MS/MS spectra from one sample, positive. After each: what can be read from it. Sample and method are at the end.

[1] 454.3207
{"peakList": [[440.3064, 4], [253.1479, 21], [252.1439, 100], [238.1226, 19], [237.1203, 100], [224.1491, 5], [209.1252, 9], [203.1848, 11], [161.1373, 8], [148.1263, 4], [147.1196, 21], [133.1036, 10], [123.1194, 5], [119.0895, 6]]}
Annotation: Candidate ion formulas, none certain: C22H48NO6S+ (69% of fragment height). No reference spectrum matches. Eluted at 634 s.

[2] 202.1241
{"peakList": [[202.1252, 20], [175.0935, 10], [174.0922, 100, "C11H12NO+ (C2H4 lost)"], [173.0838, 10], [159.0673, 9], [146.0940, 8], [145.0901, 20], [131.0720, 5]]}
Annotation: [M+H]+ of C13H15NO; a weak lead is 6-ethoxy-2,4-dimethylquinoline, CCOc1ccc2nc(C)cc(C)c2c1 or something close to it. Class: Quinolines and derivatives. Eluted at 777 s.
Candidates for C13H15NO [M+H]+, with the chance of each: 6-ethoxy-2,4-dimethylquinoline, CCOc1ccc2nc(C)cc(C)c2c1 0.39; not listed 0.61

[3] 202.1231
{"peakList": [[202.1225, 16, "C13H16NO+ precursor"], [174.0907, 100, "C11H12NO+ (C2H4 lost)"], [173.0822, 7], [159.0737, 7], [150.9828, 5], [146.9609, 5], [146.0943, 5], [145.0881, 18, "C10H11N+•"], [135.9479, 9], [131.9753, 5], [128.9516, 7], [114.9709, 8], [108.9594, 7], [90.9464, 5]]}
Annotation: Tentative composition C13H16NO+. This spectrum alone may not be enough to confirm it. Eluted at 804 s.
Candidates for C13H15NO [M+H]+, with the chance of each: 6-ethoxy-2,4-dimethylquinoline, CCOc1ccc2nc(C)cc(C)c2c1 0.19; not listed 0.81

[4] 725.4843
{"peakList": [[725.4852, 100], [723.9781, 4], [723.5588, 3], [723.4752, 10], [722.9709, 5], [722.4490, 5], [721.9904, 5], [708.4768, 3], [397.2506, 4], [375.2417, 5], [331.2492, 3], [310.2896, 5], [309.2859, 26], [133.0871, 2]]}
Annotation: Tentative composition C40H69O11+. Eluted at 628 s.

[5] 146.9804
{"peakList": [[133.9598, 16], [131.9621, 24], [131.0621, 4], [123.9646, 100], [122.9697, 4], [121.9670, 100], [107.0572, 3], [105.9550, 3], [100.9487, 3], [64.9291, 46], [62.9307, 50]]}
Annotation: Reads as inorganic or metal-containing ion. Eluted at 790 s.

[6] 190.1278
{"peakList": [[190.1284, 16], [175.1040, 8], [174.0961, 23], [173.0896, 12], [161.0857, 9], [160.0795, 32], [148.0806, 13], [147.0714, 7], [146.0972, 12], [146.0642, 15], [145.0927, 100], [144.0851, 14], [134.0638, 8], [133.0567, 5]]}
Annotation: Precursor loses C3H6 to 148.0806, C2H6O to 144.0851. No confident formula. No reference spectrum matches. Eluted at 704 s.

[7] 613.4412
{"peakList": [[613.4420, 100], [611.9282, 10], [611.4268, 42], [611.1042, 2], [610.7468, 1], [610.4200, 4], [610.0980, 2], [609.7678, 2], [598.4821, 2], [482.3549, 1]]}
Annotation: Candidate ion formulas, none certain: C45H57O+ (49% of fragment height). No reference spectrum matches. Eluted at 652 s.

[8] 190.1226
{"peakList": [[190.1231, 9, "C12H16NO+ precursor"], [175.0978, 7], [174.0922, 22, "C11H12NO+ (CH4 lost)"], [173.0844, 16], [161.0826, 9], [160.0759, 24, "C10H10NO+ (C2H6 lost)"], [148.0738, 10], [146.0923, 13], [146.0630, 11], [145.0885, 100, "C10H11N+•"], [144.0798, 12, "C10H10N+ (C2H6O lost)"], [134.0589, 10], [133.0513, 10, "C8H7NO+•"], [122.0587, 5]]}
Annotation: C12H16NO+; most likely C12H15NO as [M+H]+. No structure assigned. Eluted at 800 s.
Candidates for C12H15NO [M+H]+, with the chance of each: 2,2,4-trimethyl-1H-quinolin-6-ol, CC1=CC(C)(C)Nc2ccc(O)cc21 0.17; 2,2,4-trimethyl-1H-quinolin-7-ol, CC1=CC(C)(C)Nc2cc(O)ccc21 0.07; not listed 0.76

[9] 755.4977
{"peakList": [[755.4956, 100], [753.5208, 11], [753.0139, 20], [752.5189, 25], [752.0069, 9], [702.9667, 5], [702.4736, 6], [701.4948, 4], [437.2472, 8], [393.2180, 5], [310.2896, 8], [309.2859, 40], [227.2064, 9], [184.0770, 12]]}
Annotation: Ion formula C43H73NaO7P+; adduct and structure open. This ion alone may not settle the call. Eluted at 615 s.

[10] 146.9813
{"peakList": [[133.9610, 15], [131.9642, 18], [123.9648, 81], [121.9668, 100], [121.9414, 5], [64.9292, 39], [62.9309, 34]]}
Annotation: Reads as inorganic or metal-containing ion. Eluted at 773 s.

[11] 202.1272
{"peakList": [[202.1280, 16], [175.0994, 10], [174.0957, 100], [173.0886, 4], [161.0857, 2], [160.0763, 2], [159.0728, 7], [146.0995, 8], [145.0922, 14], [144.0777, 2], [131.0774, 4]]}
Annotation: Precursor loses C2H4 to 174.0957. Candidate ion formulas, none certain: C10H20NOS+ (54% of fragment height). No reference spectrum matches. Eluted at 660 s.

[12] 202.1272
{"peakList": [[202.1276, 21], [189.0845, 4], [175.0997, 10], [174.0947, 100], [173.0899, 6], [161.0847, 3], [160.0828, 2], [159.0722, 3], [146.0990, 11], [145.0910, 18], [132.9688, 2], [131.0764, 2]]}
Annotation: Precursor loses C2H4 to 174.0947. Candidate ion formulas, none certain: C10H20NOS+ (63% of fragment height). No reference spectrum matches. Eluted at 628 s.

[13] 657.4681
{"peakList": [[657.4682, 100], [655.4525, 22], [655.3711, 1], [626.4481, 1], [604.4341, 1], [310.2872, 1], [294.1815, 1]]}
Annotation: Candidate ion formulas, none certain: C35H65N2O9+ (78% of fragment height). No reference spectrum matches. Eluted at 743 s.

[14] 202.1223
{"peakList": [[202.1223, 15, "C13H16NO+ precursor"], [175.0933, 10], [174.0921, 100, "C11H12NO+ (C2H4 lost)"], [173.0841, 6], [159.0668, 10], [153.9543, 4], [146.0972, 8, "C10H12N+ (C3H4O lost)"], [145.0885, 21, "C10H11N+•"], [131.0751, 3], [128.9485, 5], [72.9380, 3]]}
Annotation: [M+H]+ of C13H15NO; a weak lead is 6-ethoxy-2,4-dimethylquinoline, CCOc1ccc2nc(C)cc(C)c2c1 or something close to it. Eluted at 836 s.
Candidates for C13H15NO [M+H]+, with the chance of each: 6-ethoxy-2,4-dimethylquinoline, CCOc1ccc2nc(C)cc(C)c2c1 0.39; not listed 0.61

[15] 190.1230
{"peakList": [[190.1232, 31, "C12H16NO+ precursor"], [175.0975, 11], [174.0913, 41, "C11H12NO+ (CH4 lost)"], [173.0839, 12], [161.0818, 17], [160.0759, 80, "C10H10NO+ (C2H6 lost)"], [148.0750, 34, "C9H10NO+ (C3H6 lost)"], [147.0678, 15, "C9H9NO+•"], [146.0914, 19], [146.0600, 25, "C9H8NO+ (C3H8 lost)"], [145.0884, 100, "C10H11N+•"], [134.0600, 23, "C8H8NO+ (C4H8 lost)"], [133.0525, 16, "C8H7NO+•"], [122.0591, 14, "C7H8NO+ (C5H8 lost)"]]}
Annotation: C12H16NO+; most likely C12H15NO as [M+H]+. No structure assigned. Eluted at 816 s.
Candidates for C12H15NO [M+H]+, with the chance of each: 2,2,4-trimethyl-1H-quinolin-6-ol, CC1=CC(C)(C)Nc2ccc(O)cc21 0.17; 2,2,4-trimethyl-1H-quinolin-7-ol, CC1=CC(C)(C)Nc2cc(O)ccc21 0.07; not listed 0.76

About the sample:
Source given for the study: food metagenome
Mass spectrometer: maXis
Extract: ethanol
Method: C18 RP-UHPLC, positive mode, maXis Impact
Dataset: GFOP - Food - Plate8 normalLQ
